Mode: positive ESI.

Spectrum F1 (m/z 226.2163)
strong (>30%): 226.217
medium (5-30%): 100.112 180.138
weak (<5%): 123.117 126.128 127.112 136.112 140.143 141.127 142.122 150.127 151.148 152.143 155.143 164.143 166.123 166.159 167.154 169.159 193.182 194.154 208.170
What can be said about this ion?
Ion formula probably C14H28NO+. (p = 0.51). Elutes at 77.1 min.
Peak formulas, by exact mass: 226.217 C14H28NO+ (precursor); 169.159 C11H21O+ (loss of C3H7N); 166.159 C11H20N+ (loss of C3H8O); 164.143 C11H18N+ (loss of C3H10O); 155.143 C10H19O+ (loss of C4H9N); 152.143 C10H18N+ (loss of C4H10O); 151.148 C11H19+ (loss of C3H9NO); 142.122 C8H16NO+ (loss of C6H12); 141.127 C9H17O+ (loss of C5H11N); 140.143 C9H18N+ (loss of C5H10O); 126.128 C8H16N+; 123.117 C9H15+; 100.112 C6H14N+

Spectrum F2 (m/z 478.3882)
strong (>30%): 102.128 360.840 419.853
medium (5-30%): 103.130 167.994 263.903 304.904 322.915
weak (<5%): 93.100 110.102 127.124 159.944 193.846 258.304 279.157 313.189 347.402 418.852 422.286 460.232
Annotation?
Ion formula probably C29H52NO4+. A better scan would help confirm this. Much of the strong signal is not assigned to this ion. Elutes at 77.2 min.

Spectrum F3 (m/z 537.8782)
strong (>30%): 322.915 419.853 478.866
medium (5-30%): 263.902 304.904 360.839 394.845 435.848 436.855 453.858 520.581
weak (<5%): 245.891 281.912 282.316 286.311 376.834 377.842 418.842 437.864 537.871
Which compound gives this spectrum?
Likely inorganic or metal-containing ion. (p = 0.80). Elutes at 77.6 min.

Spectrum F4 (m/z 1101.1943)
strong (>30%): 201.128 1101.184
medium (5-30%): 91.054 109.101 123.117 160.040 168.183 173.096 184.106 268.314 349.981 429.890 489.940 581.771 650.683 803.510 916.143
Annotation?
By mass alone: 123.117 C9H15+, 109.101 C8H13+, 91.054 C7H7+. Elutes at 77.6 min.

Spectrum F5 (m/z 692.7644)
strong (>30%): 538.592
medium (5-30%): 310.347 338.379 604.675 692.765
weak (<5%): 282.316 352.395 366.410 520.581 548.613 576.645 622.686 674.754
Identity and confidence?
Likely inorganic or metal-containing ion. A better scan would help confirm this. (p = 0.78). Elutes at 77.7 min.

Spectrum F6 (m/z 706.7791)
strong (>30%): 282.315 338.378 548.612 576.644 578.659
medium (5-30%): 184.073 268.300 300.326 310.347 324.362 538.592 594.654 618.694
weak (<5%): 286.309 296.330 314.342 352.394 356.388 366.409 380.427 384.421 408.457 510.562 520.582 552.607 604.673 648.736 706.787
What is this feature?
Ion formula probably C48H100NO+. (p = 0.67). Elutes at 77.9 min.
Peak formulas, by exact mass: 706.787 C48H100NO+ (precursor); 594.654 C40H84NO+; 578.659 C40H84N+; 576.644 C40H82N+; 548.612 C38H78N+; 538.592 C36H76NO+; 520.582 C36H74N+; 356.388 C23H50NO+; 352.394 C24H50N+; 338.378 C23H48N+; 324.362 C22H46N+; 310.347 C21H44N+; 300.326 C19H42NO+; 286.309 C18H40NO+; 282.315 C19H40N+; 268.300 C18H38N+

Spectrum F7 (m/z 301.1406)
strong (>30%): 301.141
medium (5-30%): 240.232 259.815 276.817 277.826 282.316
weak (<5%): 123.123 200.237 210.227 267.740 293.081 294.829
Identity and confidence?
Ion formula probably C16H22NaO4+. Elutes at 78.4 min.

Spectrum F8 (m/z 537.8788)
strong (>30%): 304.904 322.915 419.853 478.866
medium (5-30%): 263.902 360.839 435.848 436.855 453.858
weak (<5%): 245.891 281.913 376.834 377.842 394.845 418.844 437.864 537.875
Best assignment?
Likely inorganic or metal-containing ion. (p = 0.80). Elutes at 78.6 min.

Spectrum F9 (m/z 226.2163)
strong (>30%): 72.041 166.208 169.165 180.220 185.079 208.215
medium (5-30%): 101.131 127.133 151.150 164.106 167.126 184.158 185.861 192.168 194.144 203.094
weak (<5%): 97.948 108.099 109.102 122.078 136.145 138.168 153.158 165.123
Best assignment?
Ion formula probably C14H28NO+. This ion alone may not settle the call. Much of the strong signal is not assigned to this ion. Elutes at 79.0 min.

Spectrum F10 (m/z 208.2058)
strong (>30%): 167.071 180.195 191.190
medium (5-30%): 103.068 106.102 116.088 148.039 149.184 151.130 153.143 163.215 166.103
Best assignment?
Ion formula probably C14H26N+. Much of the strong signal is not assigned to this ion. Elutes at 79.1 min.

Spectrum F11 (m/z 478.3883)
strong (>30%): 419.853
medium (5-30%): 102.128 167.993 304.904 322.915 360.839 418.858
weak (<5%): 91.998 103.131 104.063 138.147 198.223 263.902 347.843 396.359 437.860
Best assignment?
Composition C29H52NO4+; not identified further. A better scan would help confirm this. Much of the strong signal is not assigned to this ion. Elutes at 79.3 min.

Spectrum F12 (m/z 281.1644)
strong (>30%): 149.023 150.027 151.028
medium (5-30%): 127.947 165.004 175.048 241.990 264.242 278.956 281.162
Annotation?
Ion formula probably C18H21N2O+. A better scan would help confirm this. Elutes at 79.7 min.

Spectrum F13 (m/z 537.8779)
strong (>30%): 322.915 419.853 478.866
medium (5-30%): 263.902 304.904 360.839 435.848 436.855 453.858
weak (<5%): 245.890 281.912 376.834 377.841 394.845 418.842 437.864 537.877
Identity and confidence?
Likely inorganic or metal-containing ion. (p = 0.80). Elutes at 79.7 min.

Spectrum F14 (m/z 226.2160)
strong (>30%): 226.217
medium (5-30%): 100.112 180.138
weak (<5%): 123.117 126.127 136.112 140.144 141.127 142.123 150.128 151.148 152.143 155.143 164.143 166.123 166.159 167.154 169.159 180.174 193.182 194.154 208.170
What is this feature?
Ion formula probably C14H28NO+. (p = 0.51). Elutes at 80.1 min.
Peak formulas, by exact mass: 226.217 C14H28NO+ (precursor); 169.159 C11H21O+ (loss of C3H7N); 166.159 C11H20N+ (loss of C3H8O); 164.143 C11H18N+ (loss of C3H10O); 152.143 C10H18N+ (loss of C4H10O); 151.148 C11H19+ (loss of C3H9NO); 142.123 C8H16NO+ (loss of C6H12); 141.127 C9H17O+ (loss of C5H11N); 140.144 C9H18N+ (loss of C5H10O); 123.117 C9H15+; 100.112 C6H14N+

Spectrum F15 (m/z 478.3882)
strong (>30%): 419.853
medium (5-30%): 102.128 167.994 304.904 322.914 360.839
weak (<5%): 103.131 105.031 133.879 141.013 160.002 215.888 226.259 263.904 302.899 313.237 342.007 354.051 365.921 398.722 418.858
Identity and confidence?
Ion formula probably C29H52NO4+. A better scan would help confirm this. Much of the strong signal is not assigned to this ion. Elutes at 80.4 min.

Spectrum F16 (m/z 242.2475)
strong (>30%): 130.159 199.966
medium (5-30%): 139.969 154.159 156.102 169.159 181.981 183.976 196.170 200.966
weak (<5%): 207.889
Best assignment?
By mass alone: 169.159 C11H21O+, 154.159 C10H20N+, 130.159 C8H20N+. Elutes at 80.6 min.

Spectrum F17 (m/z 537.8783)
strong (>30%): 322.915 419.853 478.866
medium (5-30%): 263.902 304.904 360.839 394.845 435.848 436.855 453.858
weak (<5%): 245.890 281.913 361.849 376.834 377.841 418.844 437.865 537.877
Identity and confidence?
Likely inorganic or metal-containing ion. (p = 0.80). Elutes at 80.8 min.

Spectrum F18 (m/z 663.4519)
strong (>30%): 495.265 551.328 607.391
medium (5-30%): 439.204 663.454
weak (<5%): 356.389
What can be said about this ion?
[M+H]+ of C42H63O4P; probably Tris(2,4-di-tert-butylphenyl)phosphate, CC(C)(C)c1ccc(OP(=O)(Oc2ccc(C(C)(C)C)cc2C(C)(C)C)Oc2ccc(C(C)(C)C)cc2C(C)(C)C)c(C(C)(C)C)c1 or a near isomer. (p = 0.75). Elutes at 81.0 min.
Ranked candidates for C42H63O4P [M+H]+: Tris(2,4-di-tert-butylphenyl)phosphate, CC(C)(C)c1ccc(OP(=O)(Oc2ccc(C(C)(C)C)cc2C(C)(C)C)Oc2ccc(C(C)(C)C)cc2C(C)(C)C)c(C(C)(C)C)c1: 43%; tris(3,5-ditert-butylphenyl) phosphate, CC(C)(C)c1cc(OP(=O)(Oc2cc(C(C)(C)C)cc(C(C)(C)C)c2)Oc2cc(C(C)(C)C)cc(C(C)(C)C)c2)cc(C(C)(C)C)c1: 4%; other: 53%
Peak formulas, by exact mass: 663.454 C42H64O4P+ (precursor); 607.391 C38H56O4P+ (loss of C4H8); 551.328 C34H48O4P+; 495.265 C30H40O4P+; 439.204 C26H32O4P+

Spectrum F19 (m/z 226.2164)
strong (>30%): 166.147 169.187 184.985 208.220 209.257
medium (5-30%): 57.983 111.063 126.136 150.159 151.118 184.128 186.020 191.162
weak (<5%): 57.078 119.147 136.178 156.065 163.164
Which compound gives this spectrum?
Ion formula probably C14H28NO+. A better scan would help confirm this. Much of the strong signal is not assigned to this ion. Elutes at 81.2 min.

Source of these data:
Species: Homo sapiens
Acquired on: LTQ Orbitrap Velos
Run details: treatment: icMERS-CoV infection; method: lipidomics, positive mode, HSS T3 column, LTQ Orbitrap Velos; material: primary human microvascular endothelial cells; time: 36 h; extract: MPLEx chloroform phase (lipids)
Data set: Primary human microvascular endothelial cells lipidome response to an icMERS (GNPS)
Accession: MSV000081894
